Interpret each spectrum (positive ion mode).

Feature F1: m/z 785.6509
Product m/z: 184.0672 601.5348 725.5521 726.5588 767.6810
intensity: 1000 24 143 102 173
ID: Tentative composition C45H90N2O6P+. This scan alone may not settle the call. Retention time: 1322 s.

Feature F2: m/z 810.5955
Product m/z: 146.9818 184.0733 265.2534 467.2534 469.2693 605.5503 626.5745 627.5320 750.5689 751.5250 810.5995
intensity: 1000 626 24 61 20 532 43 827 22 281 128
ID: Tentative composition C44H86NNaO8P+. This scan alone may not settle the call. Retention time: 1326 s.
Peak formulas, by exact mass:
  146.9818 C2H5NaO4P+
  467.2534 C23H41NaO6P+
  605.5503 C39H73O4+
  751.5250 C41H77NaO8P+ (C3H9N lost)
  810.5995 C44H86NNaO8P+ (precursor)

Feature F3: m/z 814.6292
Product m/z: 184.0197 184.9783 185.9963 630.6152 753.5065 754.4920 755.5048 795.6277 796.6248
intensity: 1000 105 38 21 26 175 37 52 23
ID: Tentative composition C46H89NO8P+. This scan alone may not settle the call. Retention time: 1330 s.

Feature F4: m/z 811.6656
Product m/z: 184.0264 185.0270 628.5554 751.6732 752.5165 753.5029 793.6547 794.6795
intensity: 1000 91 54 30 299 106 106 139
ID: Tentative composition C47H92N2O6P+. This scan alone may not settle the call. Retention time: 1332 s.

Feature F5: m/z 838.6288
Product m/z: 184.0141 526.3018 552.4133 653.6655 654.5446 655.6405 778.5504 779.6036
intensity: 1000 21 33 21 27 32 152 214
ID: Tentative composition C48H89NO8P+. This scan alone may not settle the call. Retention time: 1338 s.

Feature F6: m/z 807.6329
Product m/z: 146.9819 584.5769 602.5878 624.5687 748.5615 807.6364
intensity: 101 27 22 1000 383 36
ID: A weak lead: SM 40:2;O2, C45H89N2O6P, [M+Na]+. Retention time: 1342 s.
Peak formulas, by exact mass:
  146.9819 C2H5NaO4P+
  748.5615 C42H80NNaO6P+ (C3H9N lost)
  807.6364 C45H89N2NaO6P+ (precursor)

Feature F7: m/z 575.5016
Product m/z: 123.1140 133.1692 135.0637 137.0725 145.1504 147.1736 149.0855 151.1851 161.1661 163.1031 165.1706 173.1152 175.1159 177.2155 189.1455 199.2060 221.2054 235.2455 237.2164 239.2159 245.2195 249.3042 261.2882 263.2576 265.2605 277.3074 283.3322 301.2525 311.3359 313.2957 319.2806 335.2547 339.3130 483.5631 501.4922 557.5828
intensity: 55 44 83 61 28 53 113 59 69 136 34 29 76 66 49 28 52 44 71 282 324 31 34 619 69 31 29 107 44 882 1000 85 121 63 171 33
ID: Composition C37H67O4+; not identified further. This scan alone may not settle the call. Some main peaks are unassigned, so the spectrum may be mixed. Retention time: 1344 s.

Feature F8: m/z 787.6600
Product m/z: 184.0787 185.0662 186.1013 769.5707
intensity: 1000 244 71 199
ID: Tentative composition C45H90N2O6P+. The selected precursor is its M+2 isotope peak. Retention time: 1346 s.

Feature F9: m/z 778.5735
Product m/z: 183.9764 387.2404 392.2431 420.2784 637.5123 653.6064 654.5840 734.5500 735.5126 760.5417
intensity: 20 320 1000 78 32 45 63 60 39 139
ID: Composition C45H81NO7P+; not identified further. This scan alone may not settle the call. Retention time: 1349 s.

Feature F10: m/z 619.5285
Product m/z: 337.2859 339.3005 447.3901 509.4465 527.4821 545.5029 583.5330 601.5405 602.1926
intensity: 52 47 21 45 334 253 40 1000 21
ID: Composition C39H71O5+; not identified further. This scan alone may not settle the call. Some main peaks are unassigned, so the spectrum may be mixed. Retention time: 1350 s.

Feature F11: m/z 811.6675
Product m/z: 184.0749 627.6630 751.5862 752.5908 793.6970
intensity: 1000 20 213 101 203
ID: Likely the lipid SM 42:3;O2 (C47H91N2O6P, [M+H]+). This scan alone may not settle the call. Retention time: 1354 s.
Peak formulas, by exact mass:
  184.0749 C12H10NO+
  751.5862 C44H82NO6P+•

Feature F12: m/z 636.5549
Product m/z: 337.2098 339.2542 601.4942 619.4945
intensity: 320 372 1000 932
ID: Tentative composition C39H74NO5+. Some main peaks are unassigned, so the spectrum may be mixed. Retention time: 1356 s.

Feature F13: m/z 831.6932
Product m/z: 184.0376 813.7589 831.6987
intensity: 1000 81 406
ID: Tentative composition C47H96N2O7P+. Another ion of the same compound would help confirm this. Retention time: 1357 s.
Peak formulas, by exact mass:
  184.0376 C4H11NO5P+
  831.6987 C47H96N2O7P+ (precursor)

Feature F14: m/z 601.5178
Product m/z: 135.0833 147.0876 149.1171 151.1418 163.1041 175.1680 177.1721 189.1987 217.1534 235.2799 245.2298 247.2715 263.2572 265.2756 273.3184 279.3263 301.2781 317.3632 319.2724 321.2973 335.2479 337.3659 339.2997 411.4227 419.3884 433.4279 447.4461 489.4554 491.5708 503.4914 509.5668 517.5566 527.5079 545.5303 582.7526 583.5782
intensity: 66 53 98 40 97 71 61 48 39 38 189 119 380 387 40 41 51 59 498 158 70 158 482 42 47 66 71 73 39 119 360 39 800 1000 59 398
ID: Tentative composition C39H69O4+. Retention time: 1357 s.

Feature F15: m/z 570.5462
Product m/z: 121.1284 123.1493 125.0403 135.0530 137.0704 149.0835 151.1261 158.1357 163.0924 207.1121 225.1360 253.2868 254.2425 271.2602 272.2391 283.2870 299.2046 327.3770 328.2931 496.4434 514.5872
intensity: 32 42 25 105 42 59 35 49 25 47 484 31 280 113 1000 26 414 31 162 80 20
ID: Tentative composition C35H72NO4+. This scan alone may not settle the call. Retention time: 1362 s.

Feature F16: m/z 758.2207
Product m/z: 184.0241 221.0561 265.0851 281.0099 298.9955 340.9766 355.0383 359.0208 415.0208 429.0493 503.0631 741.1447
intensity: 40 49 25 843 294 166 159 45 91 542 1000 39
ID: Likely siloxane background ion. This scan alone may not settle the call. Retention time: 1365 s.

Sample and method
Mass spectrometer: LTQ Velos ETD
Study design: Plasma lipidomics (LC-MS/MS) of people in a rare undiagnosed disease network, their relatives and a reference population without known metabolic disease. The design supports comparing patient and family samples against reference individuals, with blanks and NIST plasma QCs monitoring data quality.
Method: LC-MS/MS lipidomics positive mode
Run type: pooled QC
Project: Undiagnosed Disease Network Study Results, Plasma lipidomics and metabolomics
